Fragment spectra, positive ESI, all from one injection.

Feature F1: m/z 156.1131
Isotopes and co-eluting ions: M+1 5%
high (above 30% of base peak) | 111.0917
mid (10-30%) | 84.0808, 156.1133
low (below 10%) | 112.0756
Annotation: Ion C7H14N3O+, likely [M+H]+ of C7H13N3O; structure open. Estimated probability 0.71. It comes off at 227 s. Energy setting: 30.
Peaks:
  84.0808 C5H10N+ (C2H4N2O lost)
  111.0917 C6H11N2+ (CH3NO lost)
  112.0756 C6H10NO+ (CH4N2 lost)
  156.1133 C7H14N3O+ (precursor)

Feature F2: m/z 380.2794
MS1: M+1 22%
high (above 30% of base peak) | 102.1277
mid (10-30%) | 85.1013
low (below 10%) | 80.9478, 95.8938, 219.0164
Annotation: Best ion formula, uncertain: C22H38NO4+. Estimated probability 0.82. It comes off at 227 s. Energy setting: 30.
Peaks:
  85.1013 C6H13+
  102.1277 C6H16N+

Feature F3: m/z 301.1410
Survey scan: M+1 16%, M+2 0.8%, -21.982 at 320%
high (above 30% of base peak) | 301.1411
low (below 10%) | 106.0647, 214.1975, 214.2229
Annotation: Composition C16H22NaO4+; not identified further. This ion alone may not settle the call. It comes off at 227 s. Energy setting: 30.

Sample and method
Organism: Homo sapiens
MS platform: Thermo Q Exactive HF hybrid Orbitrap
This injection: treatment: fatty acid supplementation; mass range: lowmz; method: reversed phase C18, positive mode; time: 12 days; material: iPSC-derived cardiomyocytes; genotype: HADHA mutant
Project: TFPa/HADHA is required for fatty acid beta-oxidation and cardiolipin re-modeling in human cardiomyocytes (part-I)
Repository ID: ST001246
